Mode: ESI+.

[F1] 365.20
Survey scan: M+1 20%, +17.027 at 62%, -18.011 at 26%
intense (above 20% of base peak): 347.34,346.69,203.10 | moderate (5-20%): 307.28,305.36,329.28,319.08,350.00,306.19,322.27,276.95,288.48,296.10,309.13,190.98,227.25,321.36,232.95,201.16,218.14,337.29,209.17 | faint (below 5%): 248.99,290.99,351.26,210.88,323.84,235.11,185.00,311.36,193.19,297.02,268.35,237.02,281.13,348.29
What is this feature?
Tentative composition C18H30NaO6+. This spectrum alone may not be enough to confirm it. It comes off at 64.8 min. CE 35.

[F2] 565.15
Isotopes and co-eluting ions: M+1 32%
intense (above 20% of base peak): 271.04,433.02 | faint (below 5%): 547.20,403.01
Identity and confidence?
Tentative composition C26H29O14+. This spectrum alone may not be enough to confirm it. It comes off at 64.8 min. CE 35.

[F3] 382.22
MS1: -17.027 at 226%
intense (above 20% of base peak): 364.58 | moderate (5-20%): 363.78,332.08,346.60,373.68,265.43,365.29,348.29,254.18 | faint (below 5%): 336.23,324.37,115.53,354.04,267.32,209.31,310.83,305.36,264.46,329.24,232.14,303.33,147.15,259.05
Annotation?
Tentative composition C20H32NO6+. This spectrum alone may not be enough to confirm it. It comes off at 64.9 min. CE 35.

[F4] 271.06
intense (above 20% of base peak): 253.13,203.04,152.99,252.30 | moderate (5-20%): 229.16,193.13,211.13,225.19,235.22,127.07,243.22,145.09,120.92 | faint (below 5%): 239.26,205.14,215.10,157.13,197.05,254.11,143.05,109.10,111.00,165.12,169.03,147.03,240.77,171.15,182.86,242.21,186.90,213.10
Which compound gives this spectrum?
Tentative composition C15H11O5+. A better scan would help confirm this. It comes off at 65.0 min. CE 35.

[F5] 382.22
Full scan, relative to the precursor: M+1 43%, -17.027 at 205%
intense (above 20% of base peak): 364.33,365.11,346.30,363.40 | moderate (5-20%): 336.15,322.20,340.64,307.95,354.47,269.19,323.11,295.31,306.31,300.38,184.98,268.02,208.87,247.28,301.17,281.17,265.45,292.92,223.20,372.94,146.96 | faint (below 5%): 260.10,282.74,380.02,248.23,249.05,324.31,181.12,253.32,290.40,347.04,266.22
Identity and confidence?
Tentative composition C20H32NO6+. This spectrum alone may not be enough to confirm it. It comes off at 65.0 min. CE 35.

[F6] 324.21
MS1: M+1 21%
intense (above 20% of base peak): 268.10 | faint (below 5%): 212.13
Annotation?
Tentative composition C20H26N3O+. A better scan would help confirm this. It comes off at 65.0 min. CE 35.

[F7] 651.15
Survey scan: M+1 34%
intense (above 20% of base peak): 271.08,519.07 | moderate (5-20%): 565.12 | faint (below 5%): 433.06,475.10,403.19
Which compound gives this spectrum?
Likely formula C29H30O17 ([M+H]+, ion C29H31O17+). A better scan would help confirm this. Confidence 0.77. It comes off at 65.1 min. CE 35.

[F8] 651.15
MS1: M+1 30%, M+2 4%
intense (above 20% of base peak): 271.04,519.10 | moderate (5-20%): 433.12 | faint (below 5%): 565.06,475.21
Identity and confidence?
Ion formula C29H31O17+; adduct and structure open. A better scan would help confirm this. It comes off at 65.2 min. CE 35.

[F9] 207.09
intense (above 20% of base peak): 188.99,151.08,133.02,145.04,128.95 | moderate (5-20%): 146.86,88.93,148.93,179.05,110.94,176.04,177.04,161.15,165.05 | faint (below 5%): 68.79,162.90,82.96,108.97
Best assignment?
Tentative composition C8H15O6+. This spectrum alone may not be enough to confirm it. The spectrum may be mixed. It comes off at 65.3 min. CE 35.

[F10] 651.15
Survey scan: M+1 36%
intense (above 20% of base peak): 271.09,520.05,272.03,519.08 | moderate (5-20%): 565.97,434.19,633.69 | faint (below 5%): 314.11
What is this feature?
Ion formula C29H31O17+; adduct and structure open. A better scan would help confirm this. It comes off at 65.4 min. CE 35.

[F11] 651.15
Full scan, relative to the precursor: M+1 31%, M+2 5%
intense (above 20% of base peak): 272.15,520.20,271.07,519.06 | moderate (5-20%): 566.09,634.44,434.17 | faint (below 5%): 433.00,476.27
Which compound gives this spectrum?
Ion formula C29H31O17+; adduct and structure open. A better scan would help confirm this. It comes off at 65.4 min. CE 35.

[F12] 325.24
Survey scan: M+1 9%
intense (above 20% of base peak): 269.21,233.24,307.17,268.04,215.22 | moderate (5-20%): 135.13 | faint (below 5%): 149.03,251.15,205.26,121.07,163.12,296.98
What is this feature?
Tentative composition C19H33O4+. This spectrum alone may not be enough to confirm it. It comes off at 65.5 min. CE 35.

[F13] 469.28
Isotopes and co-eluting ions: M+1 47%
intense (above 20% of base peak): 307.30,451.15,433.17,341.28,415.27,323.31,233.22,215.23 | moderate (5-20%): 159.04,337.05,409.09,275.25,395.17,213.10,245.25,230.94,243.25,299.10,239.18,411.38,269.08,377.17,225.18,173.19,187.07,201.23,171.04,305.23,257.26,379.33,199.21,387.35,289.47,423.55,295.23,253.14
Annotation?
Tentative composition C21H37N6O6+. This spectrum alone may not be enough to confirm it. It comes off at 65.6 min. CE 35.

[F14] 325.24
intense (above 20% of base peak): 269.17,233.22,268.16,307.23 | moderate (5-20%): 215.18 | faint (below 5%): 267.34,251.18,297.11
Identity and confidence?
Tentative composition C19H33O4+. This spectrum alone may not be enough to confirm it. It comes off at 65.6 min. CE 35.

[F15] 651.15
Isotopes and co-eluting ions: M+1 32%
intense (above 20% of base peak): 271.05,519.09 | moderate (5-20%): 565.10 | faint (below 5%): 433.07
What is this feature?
Tentative composition C29H31O17+. This spectrum alone may not be enough to confirm it. Confidence 0.83. It comes off at 65.8 min. CE 35.

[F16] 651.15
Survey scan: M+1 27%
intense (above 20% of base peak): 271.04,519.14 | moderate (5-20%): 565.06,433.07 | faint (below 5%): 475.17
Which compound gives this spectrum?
Tentative composition C29H31O17+. This spectrum alone may not be enough to confirm it. Confidence 0.83. It comes off at 65.8 min. CE 35.

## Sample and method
Listed for the study as a whole: Petroselinum crispum, blank sample
MS platform: LTQ-FT (Thermo Fisher Scientific)
Sample: organism: Petroselinum crispum; treatment: greenhouse grown, 15N labeled; tissue: shoot
Dataset: LC-MS analysis of parsley
